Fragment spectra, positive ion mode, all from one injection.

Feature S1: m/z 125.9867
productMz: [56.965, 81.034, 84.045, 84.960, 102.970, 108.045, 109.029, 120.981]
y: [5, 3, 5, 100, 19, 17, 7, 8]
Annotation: Probably not a sample metabolite as such: calcium adduct ion, CaC3H4NO2+. RT = 0.6 min

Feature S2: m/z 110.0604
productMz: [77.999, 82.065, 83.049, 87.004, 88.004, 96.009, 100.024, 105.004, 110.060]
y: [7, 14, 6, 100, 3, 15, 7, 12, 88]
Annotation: Best ion formula, uncertain: C6H8NO+. This scan alone may not settle the call. Some main peaks are unassigned, so the spectrum may be mixed. RT = 0.7 min

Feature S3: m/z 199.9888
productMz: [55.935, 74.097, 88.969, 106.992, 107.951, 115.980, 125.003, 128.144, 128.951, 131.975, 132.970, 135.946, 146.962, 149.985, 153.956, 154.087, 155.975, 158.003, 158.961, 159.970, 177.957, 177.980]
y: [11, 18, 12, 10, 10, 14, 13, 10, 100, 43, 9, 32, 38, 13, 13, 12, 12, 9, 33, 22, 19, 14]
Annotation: Reads as inorganic or metal-containing ion. RT = 0.7 min

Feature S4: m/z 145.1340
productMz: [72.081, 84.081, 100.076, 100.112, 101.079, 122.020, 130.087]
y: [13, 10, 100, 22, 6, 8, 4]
annotation: ["C4H10N+ (C3H7NO lost)", "C5H10N+ (C2H7NO lost)", "C5H10NO+ (C2H7N lost)", "C6H14N+ (CH3NO lost)", null, null, null]
Annotation: C7H17N2O+; most likely C7H16N2O as [M+H]+. No structure assigned. RT = 0.5 min

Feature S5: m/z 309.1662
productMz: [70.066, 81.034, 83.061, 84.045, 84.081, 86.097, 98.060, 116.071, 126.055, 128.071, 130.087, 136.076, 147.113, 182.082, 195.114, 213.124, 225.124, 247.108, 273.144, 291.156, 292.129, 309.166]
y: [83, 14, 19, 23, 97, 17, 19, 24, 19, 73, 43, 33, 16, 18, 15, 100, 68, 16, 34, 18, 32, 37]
annotation: ["C4H8N+", "C5H5O+", "C4H7N2+", "C4H6NO+", "C5H10N+", "C5H12N+", "C5H8NO+", "C5H10NO2+", "C6H8NO2+", "C6H10NO2+", "C6H12NO2+", "C8H10NO+", "C6H15N2O2+", "C9H12NO3+", "C10H15N2O2+", "C10H17N2O3+ (C2H8O4 lost)", "C11H17N2O3+ (CH8O4 lost)", null, "C12H21N2O5+ (2 H2O lost)", "C12H23N2O6+ (H2O lost)", null, "C12H25N2O7+ (precursor)"]
Annotation: C12H25N2O7+; most likely C12H24N2O7 as [M+H]+. No structure assigned. This scan alone may not settle the call. RT = 0.4 min.
Candidates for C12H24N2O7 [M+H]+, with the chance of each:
  fructosyl-lysine, NC(CCCCNCC(=O)C(O)C(O)C(O)CO)C(=O)O (0.15)
  NC(CCCCNC(C=O)C(O)C(O)C(O)CO)C(=O)O (0.03)
  Glucoselysine, NC(CCCCNC1C(O)OC(CO)C(O)C1O)C(=O)O (0.03)
  NCCCCC(NC(C=O)C(O)C(O)C(O)CO)C(=O)O (in silico) (0.03)
  something else (0.76)

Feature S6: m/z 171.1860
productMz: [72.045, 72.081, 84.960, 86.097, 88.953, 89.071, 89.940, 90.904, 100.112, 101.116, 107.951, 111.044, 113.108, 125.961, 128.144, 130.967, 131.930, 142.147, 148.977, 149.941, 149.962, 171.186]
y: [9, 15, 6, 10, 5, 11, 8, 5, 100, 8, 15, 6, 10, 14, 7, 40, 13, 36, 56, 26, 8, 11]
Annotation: Composition C10H23N2+; not identified further. This scan alone may not settle the call. RT = 0.7 min

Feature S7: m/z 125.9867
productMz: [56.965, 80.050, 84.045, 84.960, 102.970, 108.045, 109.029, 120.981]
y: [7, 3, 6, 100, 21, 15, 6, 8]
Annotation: Probably not a sample metabolite as such: calcium adduct ion, CaC3H4NO2+. RT = 0.8 min

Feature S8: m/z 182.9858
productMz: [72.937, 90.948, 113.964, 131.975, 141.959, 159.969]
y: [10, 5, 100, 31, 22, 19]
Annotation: Reads as inorganic or metal-containing ion. RT = 0.6 min

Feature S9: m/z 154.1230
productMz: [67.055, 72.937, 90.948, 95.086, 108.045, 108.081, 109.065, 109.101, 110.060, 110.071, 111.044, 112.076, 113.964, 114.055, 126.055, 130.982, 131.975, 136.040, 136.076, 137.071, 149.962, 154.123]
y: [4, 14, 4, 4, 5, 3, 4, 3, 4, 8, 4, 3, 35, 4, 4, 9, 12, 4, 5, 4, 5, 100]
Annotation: Best ion formula, uncertain: C9H16NO+. This scan alone may not settle the call. RT = 0.4 min

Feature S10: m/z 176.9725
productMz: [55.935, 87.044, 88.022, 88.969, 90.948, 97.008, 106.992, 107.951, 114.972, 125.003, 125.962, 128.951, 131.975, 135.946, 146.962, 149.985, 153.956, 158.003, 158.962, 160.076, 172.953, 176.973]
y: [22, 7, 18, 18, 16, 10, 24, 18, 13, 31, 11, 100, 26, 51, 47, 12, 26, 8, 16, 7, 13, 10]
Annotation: Reads as inorganic or metal-containing ion. RT = 0.7 min

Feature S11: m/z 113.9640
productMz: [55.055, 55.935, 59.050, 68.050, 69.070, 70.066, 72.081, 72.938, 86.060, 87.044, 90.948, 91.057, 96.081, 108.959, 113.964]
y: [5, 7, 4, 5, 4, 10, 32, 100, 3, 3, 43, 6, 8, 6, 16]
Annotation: Probably not a sample metabolite as such: iron adduct ion, FeC2H4NO+. RT = 0.6 min

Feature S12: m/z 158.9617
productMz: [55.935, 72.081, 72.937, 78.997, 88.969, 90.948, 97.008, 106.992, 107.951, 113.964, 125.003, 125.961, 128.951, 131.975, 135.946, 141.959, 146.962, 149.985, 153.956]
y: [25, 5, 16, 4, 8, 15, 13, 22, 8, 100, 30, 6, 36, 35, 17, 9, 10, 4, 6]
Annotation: Reads as inorganic or metal-containing ion. RT = 0.5 min

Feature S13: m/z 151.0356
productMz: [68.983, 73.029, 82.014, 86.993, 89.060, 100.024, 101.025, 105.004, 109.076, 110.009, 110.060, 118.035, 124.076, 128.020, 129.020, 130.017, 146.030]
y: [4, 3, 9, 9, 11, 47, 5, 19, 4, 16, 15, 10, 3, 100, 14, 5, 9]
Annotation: Probably not a sample metabolite as such: magnesium adduct ion, MgC5H7N2O2+. RT = 0.7 min

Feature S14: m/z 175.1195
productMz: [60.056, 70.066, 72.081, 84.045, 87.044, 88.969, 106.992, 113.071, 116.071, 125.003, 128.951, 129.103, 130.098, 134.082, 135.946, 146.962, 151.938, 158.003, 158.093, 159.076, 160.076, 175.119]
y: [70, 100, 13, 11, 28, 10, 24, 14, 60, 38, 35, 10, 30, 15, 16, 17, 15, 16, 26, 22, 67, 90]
annotation: [null, "C4H8N+", "C4H10N+", "C4H6NO+ (C2H9N3O lost)", "C4H7O2+ (C2H8N4 lost)", null, null, "C5H9N2O+ (CH6N2O lost)", "C5H10NO2+ (CH5N3 lost)", null, null, null, "C5H12N3O+ (CH3NO lost)", null, null, null, null, null, "C6H12N3O2+ (NH3 lost)", null, null, "C6H15N4O2+ (precursor)"]
Annotation: Likely Arginine, NC(N)=NCCCC(N)C(=O)O (C6H14N4O2, [M+H]+). Likely class: Carboxylic acids and derivatives. RT = 0.4 min.
Candidates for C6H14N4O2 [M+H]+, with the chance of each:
  Arginine, NC(N)=NCCCC(N)C(=O)O (0.80)
  something else (0.20)

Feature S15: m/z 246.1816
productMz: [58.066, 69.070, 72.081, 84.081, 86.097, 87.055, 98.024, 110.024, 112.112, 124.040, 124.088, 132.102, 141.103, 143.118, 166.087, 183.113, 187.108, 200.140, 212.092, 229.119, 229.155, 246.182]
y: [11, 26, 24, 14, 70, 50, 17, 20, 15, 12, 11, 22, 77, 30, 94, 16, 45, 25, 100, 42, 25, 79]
annotation: ["C3H8N+", "C5H9+", "C4H10N+", "C5H10N+", "C5H12N+", "C3H7N2O+", "C4H4NO2+", "C5H4NO2+", "C7H14N+", "C6H6NO2+", "C6H10N3+", "C6H14NO2+", "C7H13N2O+", "C7H15N2O+", null, "C9H15N2O2+ (C2H9NO lost)", "C8H15N2O3+ (C3H9N lost)", "C9H18N3O2+ (C2H6O lost)", null, null, "C11H21N2O3+ (NH3 lost)", "C11H24N3O3+ (precursor)"]
Annotation: Best ion formula, uncertain: C11H24N3O3+. Another ion of the same compound would help confirm this. RT = 0.5 min

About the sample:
Source: Homo sapiens
Mass spectrometer: Q Exactive
Preparation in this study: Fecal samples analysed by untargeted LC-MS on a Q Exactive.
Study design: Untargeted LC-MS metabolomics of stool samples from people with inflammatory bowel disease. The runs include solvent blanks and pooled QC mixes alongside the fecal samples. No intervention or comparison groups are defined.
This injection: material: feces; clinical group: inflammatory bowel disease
Project: IBD Stool Samples Metabolomics
